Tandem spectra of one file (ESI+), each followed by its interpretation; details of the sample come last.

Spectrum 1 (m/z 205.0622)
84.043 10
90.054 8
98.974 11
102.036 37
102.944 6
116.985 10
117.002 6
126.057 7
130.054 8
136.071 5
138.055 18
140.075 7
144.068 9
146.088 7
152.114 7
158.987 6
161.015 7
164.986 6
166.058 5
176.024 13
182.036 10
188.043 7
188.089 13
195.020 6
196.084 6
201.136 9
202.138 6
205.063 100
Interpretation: The ion is C7H13N2O3S+. A better scan would help confirm this. Observed at 40 s.

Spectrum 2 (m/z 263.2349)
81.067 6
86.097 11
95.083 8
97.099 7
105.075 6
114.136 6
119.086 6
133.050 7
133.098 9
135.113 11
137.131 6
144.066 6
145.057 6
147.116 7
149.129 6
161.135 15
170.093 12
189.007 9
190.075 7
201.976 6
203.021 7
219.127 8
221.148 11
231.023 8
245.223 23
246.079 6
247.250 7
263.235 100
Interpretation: Precursor loses H2O to 245.223. Fragments with one fitting formula: 147.116 C11H15+, 97.099 C7H13+, 86.097 C5H12N+. Commonly read as 86.097 (leucine or isoleucine immonium), though other structures fit. Observed at 42 s.

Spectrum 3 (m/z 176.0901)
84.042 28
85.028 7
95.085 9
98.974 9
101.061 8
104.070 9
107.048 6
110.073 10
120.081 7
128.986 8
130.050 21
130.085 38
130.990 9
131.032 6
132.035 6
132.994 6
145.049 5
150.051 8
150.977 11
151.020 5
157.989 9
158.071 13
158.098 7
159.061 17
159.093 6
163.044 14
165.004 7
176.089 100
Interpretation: [M+H]+ of C7H13NO4; best candidate, uncertain: Poly(gamma-ethyl L-glutamate), CCOC(=O)CCC(N)C(=O)O. Observed at 40 s.

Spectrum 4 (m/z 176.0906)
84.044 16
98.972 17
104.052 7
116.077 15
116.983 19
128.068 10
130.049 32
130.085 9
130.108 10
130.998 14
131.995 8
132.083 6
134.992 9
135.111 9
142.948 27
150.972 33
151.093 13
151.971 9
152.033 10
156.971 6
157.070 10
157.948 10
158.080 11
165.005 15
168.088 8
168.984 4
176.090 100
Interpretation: Ion formula probably C7H14NO4+. Observed at 41 s.

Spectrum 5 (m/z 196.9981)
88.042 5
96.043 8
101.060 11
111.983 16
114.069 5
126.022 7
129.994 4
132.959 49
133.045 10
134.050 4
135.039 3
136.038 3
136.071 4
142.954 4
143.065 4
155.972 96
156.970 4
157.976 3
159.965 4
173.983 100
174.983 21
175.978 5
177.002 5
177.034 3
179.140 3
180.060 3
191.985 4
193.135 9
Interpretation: Likely inorganic or metal-containing ion. Estimated probability 0.80. Observed at 40 s.

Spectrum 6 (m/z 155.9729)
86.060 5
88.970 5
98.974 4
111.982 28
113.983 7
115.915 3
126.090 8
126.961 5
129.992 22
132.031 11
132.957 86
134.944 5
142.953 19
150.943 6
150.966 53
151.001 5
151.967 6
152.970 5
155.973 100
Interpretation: Likely inorganic or metal-containing ion. Estimated probability 0.80. Observed at 41 s.

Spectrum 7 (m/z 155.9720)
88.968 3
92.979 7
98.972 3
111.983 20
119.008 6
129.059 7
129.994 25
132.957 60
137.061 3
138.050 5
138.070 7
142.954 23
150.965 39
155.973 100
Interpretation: Likely inorganic or metal-containing ion. Estimated probability 0.80. Observed at 40 s.

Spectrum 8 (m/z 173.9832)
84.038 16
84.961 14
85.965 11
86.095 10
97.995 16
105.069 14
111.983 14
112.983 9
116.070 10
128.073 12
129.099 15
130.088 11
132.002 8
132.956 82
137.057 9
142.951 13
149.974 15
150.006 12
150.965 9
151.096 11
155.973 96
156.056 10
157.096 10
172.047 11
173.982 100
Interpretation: Ion formula probably C5H4NO4S+. A better scan would help confirm this. Observed at 42 s.

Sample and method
Organism: Mus musculus
MS platform: maXis
Sample metadata: material: feces; extract: ethanol-water (9:1); method: reverse phase C18, ESI positive, maXis Impact HD; treatment: normal chow diet; genotype: wild type; time: 11 months; antibiotics: none; health: NASH,lean, adenomas; strain: C57Bl/6
Title: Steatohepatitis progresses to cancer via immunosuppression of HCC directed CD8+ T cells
